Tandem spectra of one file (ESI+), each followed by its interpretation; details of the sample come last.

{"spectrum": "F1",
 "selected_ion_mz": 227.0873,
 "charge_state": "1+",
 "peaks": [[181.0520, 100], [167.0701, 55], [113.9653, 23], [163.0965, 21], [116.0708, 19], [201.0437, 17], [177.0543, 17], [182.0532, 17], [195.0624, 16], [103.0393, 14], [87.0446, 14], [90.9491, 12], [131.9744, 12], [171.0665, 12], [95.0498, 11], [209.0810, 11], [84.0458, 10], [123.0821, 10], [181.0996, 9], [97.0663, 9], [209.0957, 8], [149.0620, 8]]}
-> Losses from the precursor: CH4O to 195.0624. Fragments with one fitting formula: 103.0393 C4H7O3+, 95.0498 C6H7O+, 87.0446 C4H7O2+. Observed at 0.7 min.

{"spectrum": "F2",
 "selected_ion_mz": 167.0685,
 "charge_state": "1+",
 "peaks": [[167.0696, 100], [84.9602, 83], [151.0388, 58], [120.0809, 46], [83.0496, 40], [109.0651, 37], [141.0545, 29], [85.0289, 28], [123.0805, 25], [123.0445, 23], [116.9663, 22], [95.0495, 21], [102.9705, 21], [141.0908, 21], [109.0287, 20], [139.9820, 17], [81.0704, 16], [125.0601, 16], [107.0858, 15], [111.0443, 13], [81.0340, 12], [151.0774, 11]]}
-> Fragments with one fitting formula: 141.0545 C7H9O3+, 125.0601 C7H9O2+, 123.0805 C8H11O+, 123.0445 C7H7O2+, 111.0443 C6H7O2+, 109.0287 C6H5O2+, 95.0495 C6H7O+, 85.0289 C4H5O2+, 83.0496 C5H7O+, 81.0704 C6H9+. Observed at 0.7 min.

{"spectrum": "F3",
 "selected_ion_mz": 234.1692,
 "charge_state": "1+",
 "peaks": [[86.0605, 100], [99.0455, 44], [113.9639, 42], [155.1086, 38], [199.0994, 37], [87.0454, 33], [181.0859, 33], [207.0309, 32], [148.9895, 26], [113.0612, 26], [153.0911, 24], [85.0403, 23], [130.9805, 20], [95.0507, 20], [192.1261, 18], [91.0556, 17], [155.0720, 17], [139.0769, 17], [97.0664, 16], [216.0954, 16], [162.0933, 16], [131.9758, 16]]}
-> Ion formula probably C11H24NO4+. This scan alone may not settle the call. Much of the strong signal is not assigned to this ion. Observed at 0.7 min.

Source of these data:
Listed for the study as a whole: Homo sapiens, environmental samples
Mass spectrometer: Orbitrap (Q-Exactive)
Preparation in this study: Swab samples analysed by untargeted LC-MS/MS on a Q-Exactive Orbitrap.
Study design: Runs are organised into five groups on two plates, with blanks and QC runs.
Material: swab
Accession: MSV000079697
